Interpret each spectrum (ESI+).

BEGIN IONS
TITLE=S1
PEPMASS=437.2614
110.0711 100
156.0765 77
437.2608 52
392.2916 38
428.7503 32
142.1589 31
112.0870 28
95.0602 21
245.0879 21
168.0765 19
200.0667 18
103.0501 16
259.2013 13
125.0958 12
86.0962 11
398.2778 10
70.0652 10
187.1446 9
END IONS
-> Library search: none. No formula scored well. Low-mass fragments fit 142.1589 C9H20N+, 103.0501 C3H7N2O2+, 95.0602 C5H7N2+, 86.0962 C5H12N+, 70.0652 C4H8N+. RT = 7.7 min

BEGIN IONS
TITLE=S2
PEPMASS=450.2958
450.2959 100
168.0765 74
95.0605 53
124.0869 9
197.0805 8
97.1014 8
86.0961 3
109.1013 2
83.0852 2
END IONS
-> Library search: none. Candidate ion formulas, none certain: C24H40N3O5+, score 0.43. Low-mass fragments fit 97.1014 C7H13+, 95.0605 C5H7N2+. RT = 7.8 min

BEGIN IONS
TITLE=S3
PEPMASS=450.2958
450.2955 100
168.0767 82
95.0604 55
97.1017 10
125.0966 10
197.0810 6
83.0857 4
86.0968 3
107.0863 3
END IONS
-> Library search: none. Candidate ion formulas, none certain: C24H40N3O5+, score 0.41. Low-mass fragments fit 125.0966 C8H13O+, 97.1017 C7H13+, 95.0604 C5H7N2+. RT = 7.9 min

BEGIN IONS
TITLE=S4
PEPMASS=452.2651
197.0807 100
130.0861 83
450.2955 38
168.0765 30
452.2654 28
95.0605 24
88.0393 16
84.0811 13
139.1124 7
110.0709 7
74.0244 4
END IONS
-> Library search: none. No formula scored well. Low-mass fragments fit 139.1124 C9H15O+, 110.0709 C5H8N3+, 95.0605 C5H7N2+, 88.0393 C3H6NO2+, 84.0811 C5H10N+. RT = 8.0 min

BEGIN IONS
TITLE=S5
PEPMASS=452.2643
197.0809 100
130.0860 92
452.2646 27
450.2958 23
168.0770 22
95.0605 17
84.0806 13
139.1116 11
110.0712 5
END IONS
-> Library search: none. No formula scored well. Low-mass fragments fit 95.0605 C5H7N2+, 84.0806 C5H10N+. RT = 8.0 min

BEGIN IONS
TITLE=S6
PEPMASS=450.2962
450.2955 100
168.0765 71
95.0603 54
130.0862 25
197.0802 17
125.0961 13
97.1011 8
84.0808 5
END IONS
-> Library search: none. Candidate ion formulas, none certain: C24H40N3O5+, score 0.49. Low-mass fragments fit 97.1011 C7H13+, 95.0603 C5H7N2+, 84.0808 C5H10N+. RT = 8.1 min

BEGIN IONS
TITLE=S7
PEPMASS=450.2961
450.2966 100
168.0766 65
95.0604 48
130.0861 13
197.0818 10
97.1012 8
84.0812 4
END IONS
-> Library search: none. Candidate ion formulas, none certain: C24H40N3O5+, score 0.41. Low-mass fragments fit 97.1012 C7H13+, 95.0604 C5H7N2+, 84.0812 C5H10N+. RT = 8.1 min

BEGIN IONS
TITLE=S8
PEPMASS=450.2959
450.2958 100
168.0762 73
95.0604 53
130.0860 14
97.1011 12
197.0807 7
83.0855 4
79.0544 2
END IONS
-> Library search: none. Candidate ion formulas, none certain: C24H40N3O5+, score 0.42. Low-mass fragments fit 168.0762 C7H10N3O2+, 97.1011 C7H13+, 95.0604 C5H7N2+, 83.0855 C6H11+. RT = 8.2 min

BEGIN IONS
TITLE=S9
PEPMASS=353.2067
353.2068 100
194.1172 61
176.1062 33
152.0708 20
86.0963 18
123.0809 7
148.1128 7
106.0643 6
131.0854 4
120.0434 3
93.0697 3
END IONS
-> C18H29N2O5+; most likely C18H28N2O5 as [M+H]+. No structure assigned. Class: Carboxylic acids and derivatives. Confidence 0.81. RT = 8.3 min.
Annotated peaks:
m/z 86.0963 C5H12N+
m/z 93.0697 C7H9+
m/z 106.0643 C7H8N+
m/z 120.0434 C7H6NO+
m/z 123.0809 C8H11O+
m/z 131.0854 C10H11+
m/z 148.1128 C10H14N+
m/z 152.0708 C8H10NO2+
m/z 176.1062 C11H14NO+ (C7H15NO4 lost)
m/z 194.1172 C11H16NO2+ (C7H13NO3 lost)
m/z 353.2068 C18H29N2O5+ (precursor)

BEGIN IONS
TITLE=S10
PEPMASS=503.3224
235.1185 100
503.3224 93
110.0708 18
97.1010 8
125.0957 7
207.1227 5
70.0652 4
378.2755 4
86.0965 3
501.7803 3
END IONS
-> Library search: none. Candidate ion formulas, none certain: C27H43N4O5+, score 0.10. Low-mass fragments fit 110.0708 C5H8N3+, 97.1010 C7H13+. RT = 8.3 min

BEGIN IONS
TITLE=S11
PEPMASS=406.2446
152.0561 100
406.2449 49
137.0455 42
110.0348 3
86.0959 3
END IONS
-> C20H32N5O4+; most likely C20H31N5O4 as [M+H]+. No structure assigned. Confidence 0.81. RT = 8.5 min.
Annotated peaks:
m/z 137.0455 C5H5N4O+
m/z 152.0561 C5H6N5O+
m/z 406.2449 C20H32N5O4+ (precursor)
Ranked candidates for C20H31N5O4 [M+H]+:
CC(C)(C)CC12CCOC(C(n3cnc4c(=O)[nH]c(N)nc43)O1)C2OC(C)(C)C: 0.47
other: 0.53

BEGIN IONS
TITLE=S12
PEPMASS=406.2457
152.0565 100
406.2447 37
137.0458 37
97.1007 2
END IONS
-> C20H32N5O4+; most likely C20H31N5O4 as [M+H]+. No structure assigned. This scan alone may not settle the call. Confidence 0.75. RT = 8.5 min.
Annotated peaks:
m/z 137.0458 C5H5N4O+
m/z 152.0565 C5H6N5O+
m/z 406.2447 C20H32N5O4+ (precursor)
Ranked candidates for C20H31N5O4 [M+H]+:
CC(C)(C)CC12CCOC(C(n3cnc4c(=O)[nH]c(N)nc43)O1)C2OC(C)(C)C: 0.34
other: 0.66

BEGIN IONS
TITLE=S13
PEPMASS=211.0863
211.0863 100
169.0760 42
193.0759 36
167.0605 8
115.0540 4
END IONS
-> [M+H]+ of C13H10N2O, probably 1-acetyl beta carboline, CC(=O)c1nccc2c1[nH]c1ccccc12. Confidence 0.74. RT = 8.6 min.
Annotated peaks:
m/z 115.0540 C9H7+ (C4H4N2O lost)
m/z 167.0605 C11H7N2+ (C2H4O lost)
m/z 169.0760 C11H9N2+ (C2H2O lost)
m/z 193.0759 C13H9N2+ (H2O lost)
m/z 211.0863 C13H11N2O+ (precursor)
Ranked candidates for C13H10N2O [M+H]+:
1-acetyl beta carboline, CC(=O)c1nccc2c1[nH]c1ccccc12: 0.74
1-(3H-benzo[e]benzimidazol-2-yl)ethanone, CC(=O)c1nc2c(ccc3ccccc32)[nH]1: 0.05
other: 0.21

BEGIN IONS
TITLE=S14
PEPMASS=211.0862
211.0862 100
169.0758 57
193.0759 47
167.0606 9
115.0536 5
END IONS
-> [M+H]+ of C13H10N2O, probably 1-acetyl beta carboline, CC(=O)c1nccc2c1[nH]c1ccccc12. Confidence 0.74. RT = 8.6 min.
Annotated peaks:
m/z 115.0536 C9H7+ (C4H4N2O lost)
m/z 167.0606 C11H7N2+ (C2H4O lost)
m/z 169.0758 C11H9N2+ (C2H2O lost)
m/z 193.0759 C13H9N2+ (H2O lost)
m/z 211.0862 C13H11N2O+ (precursor)
Ranked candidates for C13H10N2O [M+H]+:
1-acetyl beta carboline, CC(=O)c1nccc2c1[nH]c1ccccc12: 0.74
1-(3H-benzo[e]benzimidazol-2-yl)ethanone, CC(=O)c1nc2c(ccc3ccccc32)[nH]1: 0.05
other: 0.21

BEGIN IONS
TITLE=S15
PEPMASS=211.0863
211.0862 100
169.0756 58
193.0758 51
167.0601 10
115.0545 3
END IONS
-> [M+H]+ of C13H10N2O, probably 1-acetyl beta carboline, CC(=O)c1nccc2c1[nH]c1ccccc12. Confidence 0.74. RT = 8.6 min.
Annotated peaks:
m/z 115.0545 C9H7+ (C4H4N2O lost)
m/z 167.0601 C11H7N2+ (C2H4O lost)
m/z 169.0756 C11H9N2+ (C2H2O lost)
m/z 193.0758 C13H9N2+ (H2O lost)
m/z 211.0862 C13H11N2O+ (precursor)
Ranked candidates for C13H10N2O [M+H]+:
1-acetyl beta carboline, CC(=O)c1nccc2c1[nH]c1ccccc12: 0.74
1-(3H-benzo[e]benzimidazol-2-yl)ethanone, CC(=O)c1nc2c(ccc3ccccc32)[nH]1: 0.05
other: 0.21

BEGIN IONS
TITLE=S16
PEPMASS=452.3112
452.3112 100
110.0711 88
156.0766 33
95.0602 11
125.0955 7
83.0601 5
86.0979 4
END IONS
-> Composition C24H42N3O5+; not identified further. Class: Carboxylic acids and derivatives. This scan alone may not settle the call. Confidence 0.98. RT = 8.7 min.
Annotated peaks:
m/z 83.0601 C4H7N2+
m/z 95.0602 C5H7N2+
m/z 110.0711 C5H8N3+
m/z 125.0955 C8H13O+
m/z 156.0766 C6H10N3O2+
m/z 452.3112 C24H42N3O5+ (precursor)

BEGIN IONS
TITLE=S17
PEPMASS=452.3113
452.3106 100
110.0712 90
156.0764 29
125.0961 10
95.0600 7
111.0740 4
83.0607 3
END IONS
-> Composition C24H42N3O5+; not identified further. Class: Carboxylic acids and derivatives. This scan alone may not settle the call. Confidence 0.98. RT = 8.8 min.
Annotated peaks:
m/z 95.0600 C5H7N2+
m/z 110.0712 C5H8N3+
m/z 125.0961 C8H13O+
m/z 156.0764 C6H10N3O2+
m/z 452.3106 C24H42N3O5+ (precursor)

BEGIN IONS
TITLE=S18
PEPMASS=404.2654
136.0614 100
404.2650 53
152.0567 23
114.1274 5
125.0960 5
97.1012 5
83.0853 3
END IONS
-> C21H34N5O3+; most likely C21H33N5O3 as [M+H]+. No structure assigned. Class: Imidazopyrimidines. Confidence 0.86. RT = 8.8 min.
Annotated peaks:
m/z 97.1012 C7H13+
m/z 114.1274 C7H16N+
m/z 125.0960 C8H13O+
m/z 136.0614 C5H6N5+
m/z 152.0567 C5H6N5O+
m/z 404.2650 C21H34N5O3+ (precursor)
Ranked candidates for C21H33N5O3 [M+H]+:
O=C(O)CCCCCCCCCCCCCCC(=O)Nc1ncnc2nc[nH]c12 (in silico): 0.15
CCCCCCCCCCC(=O)Nc1ncnc2c1ncn2C1CCC(CO)O1: 0.07
other: 0.78

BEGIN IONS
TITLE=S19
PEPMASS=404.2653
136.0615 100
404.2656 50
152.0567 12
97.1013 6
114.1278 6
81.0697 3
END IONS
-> C21H34N5O3+; most likely C21H33N5O3 as [M+H]+. No structure assigned. Confidence 0.86. RT = 8.8 min.
Annotated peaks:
m/z 97.1013 C7H13+
m/z 114.1278 C7H16N+
m/z 136.0615 C5H6N5+
m/z 152.0567 C5H6N5O+
m/z 404.2656 C21H34N5O3+ (precursor)
Ranked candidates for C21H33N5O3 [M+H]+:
O=C(O)CCCCCCCCCCCCCCC(=O)Nc1ncnc2nc[nH]c12 (in silico): 0.15
CCCCCCCCCCC(=O)Nc1ncnc2c1ncn2C1CCC(CO)O1: 0.07
other: 0.78

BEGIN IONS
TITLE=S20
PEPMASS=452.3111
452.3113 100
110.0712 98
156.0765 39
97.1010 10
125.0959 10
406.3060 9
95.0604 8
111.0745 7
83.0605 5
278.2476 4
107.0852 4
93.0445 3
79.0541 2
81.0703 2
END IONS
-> C24H42N3O5+; most likely C24H41N3O5 as [M+H]+. No structure assigned. Confidence 0.90. RT = 9.0 min.
Annotated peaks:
m/z 83.0605 C4H7N2+
m/z 95.0604 C5H7N2+
m/z 97.1010 C7H13+
m/z 107.0852 C8H11+
m/z 110.0712 C5H8N3+
m/z 125.0959 C8H13O+
m/z 156.0765 C6H10N3O2+
m/z 278.2476 C18H32NO+ (C6H10N2O4 lost)
m/z 406.3060 C23H40N3O3+ (CH2O2 lost)
m/z 452.3113 C24H42N3O5+ (precursor)
Ranked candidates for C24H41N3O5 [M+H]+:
O=C(O)CCCCCCCCCCCCCCCCC(=O)NC(Cc1cnc[nH]1)C(=O)O (in silico): 0.09
O=C(CCCCCCCC1OC1CCCCCCCCO)NC(Cc1cnc[nH]1)C(=O)O (in silico): 0.05
other: 0.86

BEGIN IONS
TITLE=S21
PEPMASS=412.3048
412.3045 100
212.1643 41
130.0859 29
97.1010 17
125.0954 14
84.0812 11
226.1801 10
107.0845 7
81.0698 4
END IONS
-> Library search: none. Candidate ion formulas, none certain: C23H42NO5+, score 0.83. Under C23H42NO5+: fragment formulas: 226.1801 C13H24NO2+, 212.1643 C12H22NO2+, 130.0859 C6H12NO2+, 125.0954 C8H13O+, 107.0845 C8H11+, 97.1010 C7H13+, 84.0812 C5H10N+, 81.0698 C6H9+. RT = 9.3 min

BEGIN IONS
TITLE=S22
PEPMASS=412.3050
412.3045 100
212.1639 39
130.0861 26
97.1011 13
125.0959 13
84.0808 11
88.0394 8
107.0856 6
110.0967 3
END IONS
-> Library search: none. Candidate ion formulas, none certain: C23H42NO5+, score 0.85. Under C23H42NO5+: fragment formulas: 212.1639 C12H22NO2+, 130.0861 C6H12NO2+, 125.0959 C8H13O+, 110.0967 C7H12N+, 107.0856 C8H11+, 97.1011 C7H13+, 88.0394 C3H6NO2+, 84.0808 C5H10N+. RT = 9.3 min

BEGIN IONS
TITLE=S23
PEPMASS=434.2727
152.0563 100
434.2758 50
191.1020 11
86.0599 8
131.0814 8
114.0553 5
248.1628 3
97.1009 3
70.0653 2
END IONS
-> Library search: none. No formula scored well. Low-mass fragments fit 131.0814 C5H11N2O2+, 86.0599 C4H8NO+. RT = 9.3 min

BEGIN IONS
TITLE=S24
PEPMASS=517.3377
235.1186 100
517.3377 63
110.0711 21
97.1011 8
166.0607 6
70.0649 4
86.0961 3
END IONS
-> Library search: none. Candidate ion formulas, none certain: C28H45N4O5+, score 0.09. Low-mass fragments fit 97.1011 C7H13+. RT = 9.4 min

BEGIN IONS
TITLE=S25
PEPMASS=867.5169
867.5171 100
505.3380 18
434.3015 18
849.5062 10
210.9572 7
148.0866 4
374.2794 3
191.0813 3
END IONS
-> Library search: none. No formula scored well. Precursor loses H2O to 849.5062. Low-mass fragments fit 148.0866 C8H10N3+. RT = 9.4 min

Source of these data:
Organism: Pseudoalteromonas
Mass spectrometer: impact II
Preparation in this study: Cultures on agar or in broth extracted with 2:2:1 MeOH:EtOAc:H2O, wet or lyophilized; LC-MS/MS on a Bruker impact II QTOF.
Strain: DL2-H1
Extract: Wet
Medium: agar
Study: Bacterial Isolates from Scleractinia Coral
